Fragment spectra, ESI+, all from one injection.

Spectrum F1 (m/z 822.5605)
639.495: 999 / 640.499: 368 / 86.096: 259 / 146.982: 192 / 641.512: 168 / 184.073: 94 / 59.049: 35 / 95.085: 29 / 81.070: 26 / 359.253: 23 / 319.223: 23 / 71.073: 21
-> Probably PC 36:3;O, C44H82NO9P, as [M+Na]+. Estimated probability 0.74. Eluted at 9.0 min.
Fragment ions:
86.096 C5H12N+
146.982 C2H5NaO4P+

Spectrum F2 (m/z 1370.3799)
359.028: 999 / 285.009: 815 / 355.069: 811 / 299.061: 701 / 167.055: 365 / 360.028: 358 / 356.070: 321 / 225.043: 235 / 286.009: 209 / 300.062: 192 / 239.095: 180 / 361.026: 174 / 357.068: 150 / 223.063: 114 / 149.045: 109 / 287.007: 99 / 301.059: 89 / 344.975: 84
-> Likely siloxane background ion. Estimated probability 0.95. Eluted at 9.8 min.

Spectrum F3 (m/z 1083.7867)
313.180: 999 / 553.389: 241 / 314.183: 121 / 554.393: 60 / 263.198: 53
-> Likely CCCCCCCCCCCCOC(=O)CCSCCC(=O)OCCCCCCC(O)CCCCC or a close isomer (C30H58O5S, [2M+Na]+). Likely class: Carboxylic acids and derivatives. Another ion of the same compound would help confirm this. Estimated probability 0.80. Eluted at 9.1 min.
Fragment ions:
263.198 C15H28NaO2+

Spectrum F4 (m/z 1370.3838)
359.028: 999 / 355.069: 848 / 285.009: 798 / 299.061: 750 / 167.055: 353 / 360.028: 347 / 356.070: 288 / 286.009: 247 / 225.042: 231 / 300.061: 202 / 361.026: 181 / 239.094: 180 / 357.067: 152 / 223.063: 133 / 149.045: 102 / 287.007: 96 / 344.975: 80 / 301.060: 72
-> Likely siloxane background ion. Estimated probability 0.95. Eluted at 8.6 min.

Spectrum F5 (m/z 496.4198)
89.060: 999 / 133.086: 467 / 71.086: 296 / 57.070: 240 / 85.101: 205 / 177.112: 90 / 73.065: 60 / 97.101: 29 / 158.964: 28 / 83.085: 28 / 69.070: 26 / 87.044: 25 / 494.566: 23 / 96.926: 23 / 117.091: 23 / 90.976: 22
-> Tentatively 3,6,9,12,15,18-Hexaoxadotriacontan-1-ol, CCCCCCCCCCCCCCOCCOCCOCCOCCOCCOCCO or a related isomer (C26H54O7, [M+NH4]+). Likely class: Organooxygen compounds. Estimated probability 0.58. Eluted at 9.1 min.
Fragment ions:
57.070 C4H9+
71.086 C5H11+
73.065 C4H9O+
85.101 C6H13+
Chance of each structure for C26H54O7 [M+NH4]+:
3,6,9,12,15,18-Hexaoxadotriacontan-1-ol, CCCCCCCCCCCCCCOCCOCCOCCOCCOCCOCCO: 58%
none of these: 42%

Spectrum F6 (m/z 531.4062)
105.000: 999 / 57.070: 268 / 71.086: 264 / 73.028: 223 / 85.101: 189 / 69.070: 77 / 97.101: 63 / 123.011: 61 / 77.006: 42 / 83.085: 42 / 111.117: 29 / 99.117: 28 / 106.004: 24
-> Likely CCCCCCCCCCCCOC(=O)CCSCCC(=O)OCCCCCCC(O)CCCCC or a close isomer (C30H58O5S, [M+H]+). Likely class: Carboxylic acids and derivatives. Estimated probability 0.87. Eluted at 9.3 min.
Fragment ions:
57.070 C4H9+
69.070 C5H9+
71.086 C5H11+
73.028 C3H5O2+
77.006 C2H5OS+
83.085 C6H11+
85.101 C6H13+
97.101 C7H13+
105.000 C3H5O2S+
123.011 C3H7O3S+
Chance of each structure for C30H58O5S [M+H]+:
Didodecyl 3,3'-sulphinylbispropionate, CCCCCCCCCCCCOC(=O)CC[S+]([O-])CCC(=O)OCCCCCCCCCCCC: 30%
CCCCCCCCCCCCOC(=O)CCSCCC(=O)OCCCCCCC(O)CCCCC: 5%
CCCCCCCCCCCCOC(=O)CCSCC(O)C(=O)OCCCCCCCCCCCC: 4%
CC(C)CCCCCCCCCOC(=O)CC[S+]([O-])CCC(=O)OCCCCCCCCCC(C)C (in silico): 3%
CCCCCCCCCCCCOC(=O)CCSCCC(=O)OCCCCCCCCCCCCO (in silico): 3%
none of these: 55%

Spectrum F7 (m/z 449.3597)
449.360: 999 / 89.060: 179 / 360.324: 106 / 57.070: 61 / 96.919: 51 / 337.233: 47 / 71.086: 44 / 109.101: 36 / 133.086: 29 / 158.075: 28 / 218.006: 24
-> Low-mass fragments fit 109.101 C8H13+, 89.060 C4H9O2+, 71.086 C5H11+, 57.070 C4H9+. Eluted at 8.1 min.

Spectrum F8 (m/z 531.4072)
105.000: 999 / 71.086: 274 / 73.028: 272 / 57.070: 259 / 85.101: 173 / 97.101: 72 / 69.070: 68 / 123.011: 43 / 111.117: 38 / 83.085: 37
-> Likely CCCCCCCCCCCCOC(=O)CCSCCC(=O)OCCCCCCC(O)CCCCC or a close isomer (C30H58O5S, [M+H]+). Likely class: Carboxylic acids and derivatives. Estimated probability 0.87. Eluted at 9.5 min.
Fragment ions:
57.070 C4H9+
69.070 C5H9+
71.086 C5H11+
73.028 C3H5O2+
85.101 C6H13+
97.101 C7H13+
105.000 C3H5O2S+
123.011 C3H7O3S+
Chance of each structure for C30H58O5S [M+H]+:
Didodecyl 3,3'-sulphinylbispropionate, CCCCCCCCCCCCOC(=O)CC[S+]([O-])CCC(=O)OCCCCCCCCCCCC: 30%
CCCCCCCCCCCCOC(=O)CCSCCC(=O)OCCCCCCC(O)CCCCC: 5%
CCCCCCCCCCCCOC(=O)CCSCC(O)C(=O)OCCCCCCCCCCCC: 4%
CC(C)CCCCCCCCCOC(=O)CC[S+]([O-])CCC(=O)OCCCCCCCCCC(C)C (in silico): 3%
CCCCCCCCCCCCOC(=O)CCSCCC(=O)OCCCCCCCCCCCCO (in silico): 3%
none of these: 55%

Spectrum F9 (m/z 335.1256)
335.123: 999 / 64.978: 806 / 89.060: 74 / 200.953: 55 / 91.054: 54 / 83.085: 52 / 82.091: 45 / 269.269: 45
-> Low-mass fragments fit 91.054 C7H7+, 89.060 C4H9O2+, 83.085 C6H11+. Eluted at 7.7 min.

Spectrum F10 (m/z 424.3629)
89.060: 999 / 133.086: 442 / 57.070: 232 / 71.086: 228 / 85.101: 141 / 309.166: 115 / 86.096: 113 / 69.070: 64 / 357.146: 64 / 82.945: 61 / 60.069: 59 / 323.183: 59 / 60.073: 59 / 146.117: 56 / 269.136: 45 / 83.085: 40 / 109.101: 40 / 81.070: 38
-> Tentatively Laureth-5, CCCCCCCCCCCCOCCOCCOCCOCCOCCO or a related isomer (C22H46O6, [M+NH4]+). Likely class: Organooxygen compounds. Estimated probability 0.70. Eluted at 8.2 min.
Fragment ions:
57.070 C4H9+
69.070 C5H9+
71.086 C5H11+
83.085 C6H11+
85.101 C6H13+
Chance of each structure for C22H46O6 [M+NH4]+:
Laureth-5, CCCCCCCCCCCCOCCOCCOCCOCCOCCO: 70%
none of these: 30%

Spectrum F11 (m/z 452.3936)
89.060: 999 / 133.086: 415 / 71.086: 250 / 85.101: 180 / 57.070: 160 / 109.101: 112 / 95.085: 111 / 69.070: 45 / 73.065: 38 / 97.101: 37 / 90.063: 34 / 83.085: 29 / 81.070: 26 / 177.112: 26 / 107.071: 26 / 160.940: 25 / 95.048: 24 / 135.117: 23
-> Tentatively CCCCCCCCCCCCCCOCCOCCOCCOCCOCCO or a related isomer (C24H50O6, [M+NH4]+). Likely class: Organooxygen compounds. Estimated probability 0.52. Eluted at 9.1 min.
Fragment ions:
57.070 C4H9+
69.070 C5H9+
71.086 C5H11+
85.101 C6H13+
95.085 C7H11+
109.101 C8H13+
Chance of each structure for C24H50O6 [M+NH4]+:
CCCCCCCCCCCCCCOCCOCCOCCOCCOCCO: 52%
none of these: 48%

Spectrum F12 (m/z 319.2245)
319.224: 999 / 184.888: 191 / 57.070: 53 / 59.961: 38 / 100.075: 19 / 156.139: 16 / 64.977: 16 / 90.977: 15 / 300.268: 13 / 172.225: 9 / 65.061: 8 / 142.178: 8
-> Ion formula C18H32NaO3+; adduct and structure open. Another ion of the same compound would help confirm this. Eluted at 7.5 min.

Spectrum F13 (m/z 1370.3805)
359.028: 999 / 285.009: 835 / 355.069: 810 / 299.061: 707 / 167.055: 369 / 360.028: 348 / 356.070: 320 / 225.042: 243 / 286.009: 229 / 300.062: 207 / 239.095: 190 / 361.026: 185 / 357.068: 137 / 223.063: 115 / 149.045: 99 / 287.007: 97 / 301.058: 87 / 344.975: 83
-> Likely siloxane background ion. Estimated probability 0.95. Eluted at 9.6 min.

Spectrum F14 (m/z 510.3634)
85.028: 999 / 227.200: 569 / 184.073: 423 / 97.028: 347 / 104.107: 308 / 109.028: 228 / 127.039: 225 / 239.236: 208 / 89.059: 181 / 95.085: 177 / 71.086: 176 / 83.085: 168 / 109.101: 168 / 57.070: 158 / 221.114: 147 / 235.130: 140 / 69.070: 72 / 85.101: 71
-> Low-mass fragments fit 109.101 C8H13+, 104.107 C5H14NO+, 97.028 C5H5O2+, 95.085 C7H11+, 89.059 C4H9O2+, 85.101 C6H13+, 85.028 C4H5O2+, 83.085 C6H11+, 71.086 C5H11+, 69.070 C5H9+, 57.070 C4H9+. Ranked ion formulas (unconfirmed): C29H52NO4S+, score 0.12. Eluted at 7.6 min.

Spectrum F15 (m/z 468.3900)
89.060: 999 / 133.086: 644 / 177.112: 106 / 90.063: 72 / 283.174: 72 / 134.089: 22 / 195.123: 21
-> Likely formula C24H50O7 ([M+NH4]+, ion C24H54NO7+). Likely class: Organooxygen compounds. Estimated probability 0.81. Eluted at 8.0 min.
Fragment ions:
283.174 C12H27O7+
Chance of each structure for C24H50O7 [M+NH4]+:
Hexaethylene glycol monododecyl ether, CCCCCCCCCCCCOCCOCCOCCOCCOCCOCCO: 19%
CCCCCCCCCCC(C)OCCOCCOCCOCCOCCOCCO (in silico): 6%
CCCCCCCC(CCCC)OCCOCCOCCOCCOCCOCCO: 6%
CCCCCCCCCC(CC)OCCOCCOCCOCCOCCOCCO (in silico): 3%
none of these: 66%

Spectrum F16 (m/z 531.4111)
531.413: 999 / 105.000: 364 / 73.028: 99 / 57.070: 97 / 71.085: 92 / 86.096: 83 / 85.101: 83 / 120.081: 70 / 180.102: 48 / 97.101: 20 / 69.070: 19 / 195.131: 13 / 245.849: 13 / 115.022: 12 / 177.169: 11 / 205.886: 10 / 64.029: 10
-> Low-mass fragments fit 120.081 C8H10N+, 97.101 C7H13+, 86.096 C5H12N+, 85.101 C6H13+, 73.028 C3H5O2+, 71.085 C5H11+, 69.070 C5H9+, 57.070 C4H9+. Ranked ion formulas (unconfirmed): C29H60N2O2PS+, score 0.69. Top candidate: [M+H]+ of C29H59N2O2PS. Eluted at 9.7 min.

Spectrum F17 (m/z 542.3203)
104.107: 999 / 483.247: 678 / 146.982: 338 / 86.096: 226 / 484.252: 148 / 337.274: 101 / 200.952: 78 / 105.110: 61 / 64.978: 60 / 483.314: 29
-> Likely formula C26H50NO7P ([M+Na]+, ion C26H50NNaO7P+). Likely class: Glycerophospholipids. Estimated probability 0.97. Eluted at 6.8 min.
Fragment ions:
86.096 C5H12N+
104.107 C5H14NO+
146.982 C2H5NaO4P+
337.274 C21H37O3+
483.247 C23H41NaO7P+ loss of C3H9N

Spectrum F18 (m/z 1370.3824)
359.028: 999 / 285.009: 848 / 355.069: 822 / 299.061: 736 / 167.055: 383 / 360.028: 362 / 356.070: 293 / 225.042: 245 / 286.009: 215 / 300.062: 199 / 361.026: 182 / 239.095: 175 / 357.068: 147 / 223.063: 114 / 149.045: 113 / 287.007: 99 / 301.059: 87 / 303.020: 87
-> Likely siloxane background ion. Estimated probability 0.95. Eluted at 8.9 min.

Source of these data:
Listed for the study as a whole: Aspergillus, Cladosporium
Mass spectrometer: Q Exactive Plus
Preparation in this study: Fungal cultures extracted with chloroform:methanol; LC-MS/MS on a Q Exactive Plus.
Run details: method: Q Exactive Plus; extract: chloroform:methanol
Dataset: Molecular Networking of coculture Aspergillus spp. NCA257, NCA276 and Cladosporium sp. NCA273
Repository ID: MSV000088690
